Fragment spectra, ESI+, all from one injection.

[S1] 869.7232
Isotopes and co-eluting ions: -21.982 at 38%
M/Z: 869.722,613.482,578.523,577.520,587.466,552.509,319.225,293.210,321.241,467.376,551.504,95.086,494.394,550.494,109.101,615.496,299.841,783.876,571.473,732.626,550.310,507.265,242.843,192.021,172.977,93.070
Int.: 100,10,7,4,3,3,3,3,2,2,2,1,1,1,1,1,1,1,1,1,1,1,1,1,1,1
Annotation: Ion formula probably C53H98NaO7+. tR 11.1 min. Energy setting: 35.
Annotated peaks: 869.722: C53H98NaO7+ (precursor); 615.496: C37H68NaO5+; 613.482: C37H66NaO5+; 571.473: C37H63O4+; 551.504: C35H67O4+; 321.241: C18H34NaO3+; 319.225: C18H32NaO3+; 293.210: C16H30NaO3+; 109.101: C8H13+; 95.086: C7H11+; 93.070: C7H9+

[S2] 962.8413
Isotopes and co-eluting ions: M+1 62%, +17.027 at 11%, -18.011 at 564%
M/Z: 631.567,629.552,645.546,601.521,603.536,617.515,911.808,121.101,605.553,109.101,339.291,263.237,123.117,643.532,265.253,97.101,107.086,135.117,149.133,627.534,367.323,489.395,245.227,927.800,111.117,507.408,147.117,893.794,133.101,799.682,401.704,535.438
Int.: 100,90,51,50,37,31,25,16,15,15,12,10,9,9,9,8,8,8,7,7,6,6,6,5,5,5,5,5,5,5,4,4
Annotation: Ion formula probably C59H112NO8+. tR 11.1 min. Energy setting: 35.
Annotated peaks: 927.800: C59H107O7+ loss of H2O + NH3; 645.546: C41H73O5+; 631.567: C41H75O4+; 629.552: C41H73O4+; 617.515: C39H69O5+; 605.553: C39H73O4+; 603.536: C39H71O4+; 601.521: C39H69O4+; 535.438: C33H59O5+; 489.395: C31H53O4+; 339.291: C24H37N+•; 265.253: C18H33O+; 263.237: C18H31O+; 245.227: C18H29+; 149.133: C11H17+; 147.117: C11H15+; 133.101: C10H13+; 123.117: C9H15+; 111.117: C8H15+; 109.101: C8H13+; 107.086: C8H11+; 97.101: C7H13+

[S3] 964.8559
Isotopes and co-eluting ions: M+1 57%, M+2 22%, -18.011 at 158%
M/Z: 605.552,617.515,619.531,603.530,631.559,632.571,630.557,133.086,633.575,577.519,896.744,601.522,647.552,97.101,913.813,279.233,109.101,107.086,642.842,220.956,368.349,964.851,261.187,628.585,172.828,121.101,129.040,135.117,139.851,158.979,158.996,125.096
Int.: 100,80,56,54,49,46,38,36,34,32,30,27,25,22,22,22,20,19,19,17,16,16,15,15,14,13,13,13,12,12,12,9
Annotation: Small ions: 133.086 C6H13O3+, 125.096 C8H13O+, 109.101 C8H13+, 107.086 C8H11+, 97.101 C7H13+. Commonly read as 133.086 (polyethylene glycol unit), though other structures fit. tR 11.1 min. Energy setting: 35.

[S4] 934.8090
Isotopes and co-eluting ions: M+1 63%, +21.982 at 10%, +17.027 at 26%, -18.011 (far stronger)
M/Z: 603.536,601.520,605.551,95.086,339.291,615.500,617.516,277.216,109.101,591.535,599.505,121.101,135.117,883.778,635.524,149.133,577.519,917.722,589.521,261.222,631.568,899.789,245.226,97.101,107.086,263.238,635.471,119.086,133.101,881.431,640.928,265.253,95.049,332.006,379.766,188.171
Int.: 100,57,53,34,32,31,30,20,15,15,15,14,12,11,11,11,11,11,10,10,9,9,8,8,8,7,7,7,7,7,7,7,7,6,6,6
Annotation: Ion C57H108NO8+, likely [M+NH4]+ of C57H104O8; structure open. Likely class: Glycerolipids. (p = 0.91). tR 11.1 min. Energy setting: 35.
Annotated peaks: 635.524: C39H71O6+; 631.568: C41H75O4+; 617.516: C39H69O5+; 605.551: C39H73O4+; 603.536: C39H71O4+; 601.520: C39H69O4+; 591.535: C38H71O4+; 589.521: C38H69O4+; 577.519: C37H69O4+; 339.291: C21H39O3+; 277.216: C18H29O2+; 265.253: C18H33O+; 263.238: C18H31O+; 261.222: C18H29O+; 245.226: C18H29+; 149.133: C11H17+; 133.101: C10H13+; 119.086: C9H11+; 109.101: C8H13+; 107.086: C8H11+; 97.101: C7H13+; 95.086: C7H11+; 95.049: C6H7O+

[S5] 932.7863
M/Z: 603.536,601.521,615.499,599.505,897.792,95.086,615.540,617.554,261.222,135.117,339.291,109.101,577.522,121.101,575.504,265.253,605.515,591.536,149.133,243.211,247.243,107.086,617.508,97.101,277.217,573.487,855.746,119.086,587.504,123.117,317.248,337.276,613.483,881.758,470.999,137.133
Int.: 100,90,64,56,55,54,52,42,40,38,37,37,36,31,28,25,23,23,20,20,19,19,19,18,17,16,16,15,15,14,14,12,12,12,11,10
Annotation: Ion formula probably C55H107NNaO8+. Another ion of the same compound would help confirm this. (p = 0.59) The spectrum may be mixed. tR 11.1 min. Energy setting: 35.
Annotated peaks: 615.499: C37H68NaO5+; 605.515: C38H69O5+; 603.536: C39H71O4+; 591.536: C38H71O4+; 587.504: C36H68NaO4+; 577.522: C37H69O4+; 573.487: C35H66NaO4+; 339.291: C21H39O3+; 317.248: C21H33O2+; 277.217: C18H29O2+; 265.253: C18H33O+; 261.222: C18H29O+; 247.243: C18H31+; 243.211: C18H27+; 149.133: C11H17+; 137.133: C10H17+; 123.117: C9H15+; 119.086: C9H11+; 109.101: C8H13+; 107.086: C8H11+; 97.101: C7H13+; 95.086: C7H11+

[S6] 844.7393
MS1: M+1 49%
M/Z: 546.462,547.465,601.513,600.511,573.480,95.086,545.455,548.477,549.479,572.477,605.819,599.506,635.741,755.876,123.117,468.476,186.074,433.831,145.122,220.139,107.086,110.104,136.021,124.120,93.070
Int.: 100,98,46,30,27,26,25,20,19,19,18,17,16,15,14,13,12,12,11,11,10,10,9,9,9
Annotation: Ion C53H98NO6+, likely [M+NH4]+ of C53H94O6; structure open. tR 11.1 min. Energy setting: 35.

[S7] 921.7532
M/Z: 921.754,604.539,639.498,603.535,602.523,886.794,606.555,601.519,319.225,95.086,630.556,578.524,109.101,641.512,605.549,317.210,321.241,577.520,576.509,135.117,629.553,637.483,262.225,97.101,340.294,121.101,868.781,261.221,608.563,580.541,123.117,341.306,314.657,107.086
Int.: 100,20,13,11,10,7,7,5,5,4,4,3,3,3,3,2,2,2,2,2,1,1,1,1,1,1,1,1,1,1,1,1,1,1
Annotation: Ion formula probably C57H102NaO7+. The spectrum may be mixed. tR 11.1 min. Energy setting: 35.
Annotated peaks: 921.754: C57H102NaO7+ (precursor); 637.483: C39H66NaO5+; 629.553: C41H73O4+; 577.520: C37H69O4+; 341.306: C21H41O3+; 321.241: C18H34NaO3+; 319.225: C18H32NaO3+; 261.221: C18H29O+; 123.117: C9H15+; 109.101: C8H13+; 107.086: C8H11+; 97.101: C7H13+; 95.086: C7H11+

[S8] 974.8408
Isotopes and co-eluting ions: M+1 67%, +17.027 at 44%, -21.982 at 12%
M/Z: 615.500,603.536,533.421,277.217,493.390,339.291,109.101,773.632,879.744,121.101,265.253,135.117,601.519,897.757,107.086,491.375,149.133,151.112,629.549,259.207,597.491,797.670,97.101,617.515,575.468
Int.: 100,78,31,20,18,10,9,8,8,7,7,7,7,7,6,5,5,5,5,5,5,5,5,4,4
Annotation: Ion C60H112NO8+, likely [M+NH4]+ of C60H108O8; structure open. (p = 0.79). tR 11.1 min. Energy setting: 35.
Possible structures for C60H108O8 [M+NH4]+ (probability): Anhydrosorbitol trioleate, CCCCCCCCC=CCCCCCCCC(=O)OCC(OC(=O)CCCCCCCC=CCCCCCCCC)C1OCC(O)C1OC(=O)CCCCCCCC=CCCCCCCCC (0.11); something else (0.89)
Annotated peaks: 897.757: C57H101O7+ loss of C3H11NO; 879.744: C57H99O6+ loss of C3H13NO2; 773.632: C48H85O7+; 629.549: C41H73O4+; 617.515: C39H69O5+; 615.500: C39H67O5+; 603.536: C39H71O4+; 601.519: C39H69O4+; 575.468: C36H63O5+; 493.390: C30H53O5+; 491.375: C30H51O5+; 339.291: C21H39O3+; 277.217: C18H29O2+; 265.253: C18H33O+; 259.207: C18H27O+; 151.112: C10H15O+; 149.133: C11H17+; 109.101: C8H13+; 107.086: C8H11+; 97.101: C7H13+

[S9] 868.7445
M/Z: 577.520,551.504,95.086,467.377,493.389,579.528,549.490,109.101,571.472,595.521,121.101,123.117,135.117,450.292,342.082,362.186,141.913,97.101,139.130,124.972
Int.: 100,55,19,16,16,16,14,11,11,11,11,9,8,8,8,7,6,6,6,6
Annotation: Ion formula probably C55H98NO6+. tR 11.1 min. Energy setting: 35.
Annotated peaks: 577.520: C37H69O4+; 571.472: C37H63O4+; 551.504: C35H67O4+; 493.389: C30H53O5+; 467.377: C31H49NO2+•; 123.117: C9H15+; 109.101: C8H13+; 97.101: C7H13+; 95.086: C7H11+

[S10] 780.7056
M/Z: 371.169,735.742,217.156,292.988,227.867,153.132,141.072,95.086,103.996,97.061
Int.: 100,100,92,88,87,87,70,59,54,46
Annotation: Ion formula probably C48H94NO6+. This scan alone may not settle the call. Some main peaks are unassigned, so the spectrum may be mixed. tR 11.1 min. Energy setting: 35.

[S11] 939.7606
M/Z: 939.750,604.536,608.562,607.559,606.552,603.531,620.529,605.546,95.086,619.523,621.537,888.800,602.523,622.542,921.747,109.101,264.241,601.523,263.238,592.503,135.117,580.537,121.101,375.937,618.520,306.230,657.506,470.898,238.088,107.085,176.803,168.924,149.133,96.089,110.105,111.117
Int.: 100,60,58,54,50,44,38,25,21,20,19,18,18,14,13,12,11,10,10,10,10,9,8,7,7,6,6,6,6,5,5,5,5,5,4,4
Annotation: Ion formula probably C57H104NaO8+. Another ion of the same compound would help confirm this. tR 11.1 min. Energy setting: 35.

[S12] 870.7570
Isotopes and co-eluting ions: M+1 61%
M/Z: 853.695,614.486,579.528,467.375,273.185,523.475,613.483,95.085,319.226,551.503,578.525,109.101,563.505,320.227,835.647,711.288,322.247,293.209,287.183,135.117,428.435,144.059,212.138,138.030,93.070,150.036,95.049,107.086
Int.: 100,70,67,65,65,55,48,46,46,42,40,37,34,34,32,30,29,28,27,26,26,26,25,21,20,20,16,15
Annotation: Ion formula probably C55H100NO6+. Likely class: Glycerolipids. (p = 0.80). tR 11.1 min. Energy setting: 35.
Annotated peaks: 613.483: C39H65O5+; 563.505: C36H67O4+; 551.503: C35H67O4+; 523.475: C36H61NO+•; 467.375: C28H51O5+; 319.226: C20H31O3+; 273.185: C18H25O2+; 109.101: C8H13+; 107.086: C8H11+; 95.085: C7H11+; 95.049: C6H7O+; 93.070: C7H9+

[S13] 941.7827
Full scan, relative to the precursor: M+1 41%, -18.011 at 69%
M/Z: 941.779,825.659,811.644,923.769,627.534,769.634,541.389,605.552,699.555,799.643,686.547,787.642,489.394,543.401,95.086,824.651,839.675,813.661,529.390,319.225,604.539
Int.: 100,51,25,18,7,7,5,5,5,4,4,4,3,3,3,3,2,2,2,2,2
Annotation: Ion formula probably C57H106NaO8+. tR 11.1 min. Energy setting: 35.
Annotated peaks: 941.779: C57H106NaO8+ (precursor); 923.769: C57H104NaO7+ loss of H2O; 839.675: C51H92NaO7+ loss of C6H14O; 825.659: C50H90NaO7+ loss of C7H16O; 813.661: C49H90NaO7+ loss of C8H16O; 811.644: C49H88NaO7+ loss of C8H18O; 799.643: C48H88NaO7+ loss of C9H18O; 769.634: C47H86NaO6+ loss of C10H20O2; 699.555: C42H76NaO6+; 605.552: C39H73O4+; 543.401: C32H56NaO5+; 541.389: C32H54NaO5+; 319.225: C18H32NaO3+; 95.086: C7H11+

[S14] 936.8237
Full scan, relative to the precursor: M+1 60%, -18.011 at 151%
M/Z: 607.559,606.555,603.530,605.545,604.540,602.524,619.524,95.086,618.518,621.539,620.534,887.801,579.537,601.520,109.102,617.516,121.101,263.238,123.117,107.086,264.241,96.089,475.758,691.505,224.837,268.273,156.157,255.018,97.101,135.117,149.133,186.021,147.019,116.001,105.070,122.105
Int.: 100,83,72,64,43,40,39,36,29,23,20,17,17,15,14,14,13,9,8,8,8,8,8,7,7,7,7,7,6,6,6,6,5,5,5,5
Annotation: Ion formula probably C57H110NO8+. tR 11.1 min. Energy setting: 35.

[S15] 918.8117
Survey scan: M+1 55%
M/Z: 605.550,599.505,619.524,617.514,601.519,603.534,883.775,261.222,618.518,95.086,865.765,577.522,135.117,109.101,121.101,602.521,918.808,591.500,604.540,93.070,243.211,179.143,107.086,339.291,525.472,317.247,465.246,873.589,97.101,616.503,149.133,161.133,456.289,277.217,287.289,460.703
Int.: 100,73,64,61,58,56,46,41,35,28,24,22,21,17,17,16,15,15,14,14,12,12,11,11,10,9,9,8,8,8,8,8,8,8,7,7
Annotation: Ion formula probably C57H108NO7+. tR 11.1 min. Energy setting: 35.
Annotated peaks: 918.808: C57H108NO7+ (precursor); 883.775: C57H103O6+ loss of H2O + NH3; 865.765: C57H101O5+ loss of 2 H2O + NH3; 617.514: C39H69O5+; 605.550: C39H73O4+; 603.534: C39H71O4+; 601.519: C39H69O4+; 591.500: C37H67O5+; 577.522: C37H69O4+; 339.291: C21H39O3+; 317.247: C21H33O2+; 277.217: C18H29O2+; 261.222: C18H29O+; 243.211: C18H27+; 179.143: C12H19O+; 161.133: C12H17+; 149.133: C11H17+; 109.101: C8H13+; 107.086: C8H11+; 97.101: C7H13+; 95.086: C7H11+; 93.070: C7H9+

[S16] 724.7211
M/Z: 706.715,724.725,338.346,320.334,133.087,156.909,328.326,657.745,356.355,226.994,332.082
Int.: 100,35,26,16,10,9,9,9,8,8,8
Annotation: Ion formula probably C46H94NO4+. This scan alone may not settle the call. tR 11.1 min. Energy setting: 35.

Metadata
Organism: Homo sapiens
MS platform: Obitrap ID-X Tribrid
Material: tibial bone
Clinical group: deceased body donor
Method: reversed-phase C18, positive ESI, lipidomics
Decomposition stage: Fresh
Time: 2-10 days (fresh, pre-placement)
Study: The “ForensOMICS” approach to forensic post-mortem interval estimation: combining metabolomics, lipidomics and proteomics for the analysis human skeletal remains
